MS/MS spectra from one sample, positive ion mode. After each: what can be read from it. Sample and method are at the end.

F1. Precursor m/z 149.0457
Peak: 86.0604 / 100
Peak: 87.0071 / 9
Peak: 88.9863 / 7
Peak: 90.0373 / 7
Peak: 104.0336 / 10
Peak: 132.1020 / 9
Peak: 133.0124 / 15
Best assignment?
Composition C5H10NO2S+; not identified further. The selected precursor is its M+1 isotope peak. The spectrum may be mixed. Elutes at 3.0 min. CE 35.

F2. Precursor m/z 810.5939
Peak: 144.0014 / 6
Peak: 184.0730 / 100 C5H15NO4P+
Peak: 633.1180 / 8
Peak: 653.0383 / 6
Which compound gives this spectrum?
Likely formula C46H84NO8P ([M+H]+, ion C46H85NO8P+). Elutes at 4.8 min. CE 35.

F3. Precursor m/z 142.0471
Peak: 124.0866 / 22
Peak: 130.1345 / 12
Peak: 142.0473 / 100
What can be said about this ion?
Composition C4H9NNaO3+; not identified further. This ion alone may not settle the call. Elutes at 6.9 min. CE 35.

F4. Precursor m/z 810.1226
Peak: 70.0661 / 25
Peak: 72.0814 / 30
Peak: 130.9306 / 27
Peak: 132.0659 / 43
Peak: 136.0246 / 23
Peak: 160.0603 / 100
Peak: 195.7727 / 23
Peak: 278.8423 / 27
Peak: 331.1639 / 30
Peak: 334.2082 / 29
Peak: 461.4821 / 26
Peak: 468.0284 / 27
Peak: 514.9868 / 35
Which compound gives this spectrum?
By mass alone: 132.0659 C5H10NO3+, 72.0814 C4H10N+. Elutes at 8.3 min. CE 35.

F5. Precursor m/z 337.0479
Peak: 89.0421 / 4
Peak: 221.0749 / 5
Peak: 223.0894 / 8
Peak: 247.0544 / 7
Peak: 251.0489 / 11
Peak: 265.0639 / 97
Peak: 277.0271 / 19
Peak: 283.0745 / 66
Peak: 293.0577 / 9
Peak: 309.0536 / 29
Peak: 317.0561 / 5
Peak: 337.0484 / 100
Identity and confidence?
Losses from the precursor: CO to 309.0536, C2H4O2 to 277.0271, C3H2O3 to 251.0489. Elutes at 8.7 min. CE 35.

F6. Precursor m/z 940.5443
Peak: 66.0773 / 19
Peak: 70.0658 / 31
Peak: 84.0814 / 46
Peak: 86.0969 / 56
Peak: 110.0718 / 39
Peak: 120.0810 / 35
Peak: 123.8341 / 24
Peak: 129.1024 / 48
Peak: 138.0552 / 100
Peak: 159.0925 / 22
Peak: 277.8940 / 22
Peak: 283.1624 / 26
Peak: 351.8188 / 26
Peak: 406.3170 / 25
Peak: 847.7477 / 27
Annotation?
By mass alone: 138.0552 C7H8NO2+, 129.1024 C6H13N2O+, 120.0810 C8H10N+, 86.0969 C5H12N+, 84.0814 C5H10N+, 70.0658 C4H8N+. Possible markers: 120.0810 (phenylalanine immonium), 86.0969 (leucine or isoleucine immonium), 84.0814 (lysine or pipecolate immonium). Elutes at 9.9 min. CE 35.

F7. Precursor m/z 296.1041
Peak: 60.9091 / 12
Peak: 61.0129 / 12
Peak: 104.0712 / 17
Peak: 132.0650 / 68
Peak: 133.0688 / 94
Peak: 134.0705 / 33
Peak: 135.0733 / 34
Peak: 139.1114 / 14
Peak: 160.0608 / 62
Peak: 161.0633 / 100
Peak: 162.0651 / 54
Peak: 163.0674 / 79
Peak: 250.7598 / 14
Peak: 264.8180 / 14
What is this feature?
By mass alone: 132.0650 C5H10NO3+, 104.0712 C4H10NO2+. Elutes at 10.7 min. CE 35.

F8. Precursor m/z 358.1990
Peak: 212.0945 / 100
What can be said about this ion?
No confident match or formula. Elutes at 12.0 min. CE 35.

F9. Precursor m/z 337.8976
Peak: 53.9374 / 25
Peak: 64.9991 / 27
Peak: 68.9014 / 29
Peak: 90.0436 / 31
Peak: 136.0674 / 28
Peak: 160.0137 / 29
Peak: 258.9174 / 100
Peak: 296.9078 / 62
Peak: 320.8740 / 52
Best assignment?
Reads as inorganic or metal-containing ion. Elutes at 14.1 min. CE 35.

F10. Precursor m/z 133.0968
Peak: 70.0657 / 100 C4H8N+ (loss of CH5NO2)
Peak: 80.7285 / 17
Peak: 88.0221 / 76
Peak: 116.0710 / 52 C5H10NO2+ (loss of NH3)
What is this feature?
Likely Ornithine, NCCCC(N)C(=O)O (C5H12N2O2, [M+H]+). Likely class: Carboxylic acids and derivatives. Elutes at 15.1 min. CE 35.
Possible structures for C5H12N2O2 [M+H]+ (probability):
- 0.79 Ornithine, NCCCC(N)C(=O)O
- 0.21 something else

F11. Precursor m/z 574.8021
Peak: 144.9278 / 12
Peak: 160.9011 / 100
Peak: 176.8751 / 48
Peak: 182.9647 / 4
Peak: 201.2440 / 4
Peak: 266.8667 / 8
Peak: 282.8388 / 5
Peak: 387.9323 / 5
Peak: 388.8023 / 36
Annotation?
Reads as inorganic or metal-containing ion. Elutes at 17.8 min. CE 35.

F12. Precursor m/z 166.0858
Peak: 73.0656 / 76 C4H9O+ (loss of C5H3NO)
Peak: 75.8792 / 34
Peak: 89.9761 / 32
Peak: 97.9383 / 34
Peak: 124.0872 / 100
Identity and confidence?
Best ion formula, uncertain: C9H12NO2+. The spectrum may be mixed. Elutes at 23.3 min. CE 35.

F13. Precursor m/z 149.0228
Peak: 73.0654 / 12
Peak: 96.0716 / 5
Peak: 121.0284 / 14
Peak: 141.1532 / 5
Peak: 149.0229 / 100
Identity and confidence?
Composition C8H5O3+; not identified further. May be an in-source fragment. Elutes at 25.8 min. CE 35.

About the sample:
Sample origin: Mus musculus
Mass spectrometer: Thermo Q Exactive Orbitrap
Preparation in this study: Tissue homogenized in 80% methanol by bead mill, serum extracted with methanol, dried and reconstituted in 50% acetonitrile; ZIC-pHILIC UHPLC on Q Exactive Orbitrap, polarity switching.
Time: embryonic day 18
Health: normal pregnancy (euglycemic)
Material: maternal serum
Genotype: wild type dam
Treatment: 13C-glucose infusion of dam for 3 hours
Data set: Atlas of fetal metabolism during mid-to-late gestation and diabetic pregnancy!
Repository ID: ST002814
